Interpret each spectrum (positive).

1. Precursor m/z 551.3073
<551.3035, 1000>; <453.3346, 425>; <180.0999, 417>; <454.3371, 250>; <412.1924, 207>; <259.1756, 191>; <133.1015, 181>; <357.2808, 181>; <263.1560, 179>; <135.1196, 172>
By mass alone: 133.1015 C10H13+. It comes off at 503 s.

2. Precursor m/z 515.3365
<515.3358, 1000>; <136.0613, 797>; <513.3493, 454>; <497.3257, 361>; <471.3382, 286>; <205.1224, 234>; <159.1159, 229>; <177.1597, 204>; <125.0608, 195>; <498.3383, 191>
Mass differences fit H2O to 497.3257. By mass alone: 125.0608 C7H9O2+. It comes off at 527 s.

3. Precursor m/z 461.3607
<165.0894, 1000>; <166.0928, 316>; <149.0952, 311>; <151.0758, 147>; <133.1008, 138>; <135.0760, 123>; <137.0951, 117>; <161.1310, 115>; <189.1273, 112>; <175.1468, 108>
Best ion formula, uncertain: C29H49O4+. This ion alone may not settle the call. It comes off at 535 s.
Peak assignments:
  133.1008 C10H13+
  137.0951 C9H13O+
  149.0952 C10H13O+
  151.0758 C9H11O2+
  161.1310 C12H17+
  165.0894 C10H13O2+
  175.1468 C13H19+
  189.1273 C13H17O+

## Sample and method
Organisms in the study include: Homo sapiens, Rattus norvegicus
Acquired on: maXis
Preparation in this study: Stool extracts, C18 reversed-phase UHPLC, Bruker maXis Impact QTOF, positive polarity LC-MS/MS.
Material: stool
Method: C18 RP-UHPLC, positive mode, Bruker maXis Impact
Title: Global Stool Dataset - C18-LC-MS/MS Positive polarity
MassIVE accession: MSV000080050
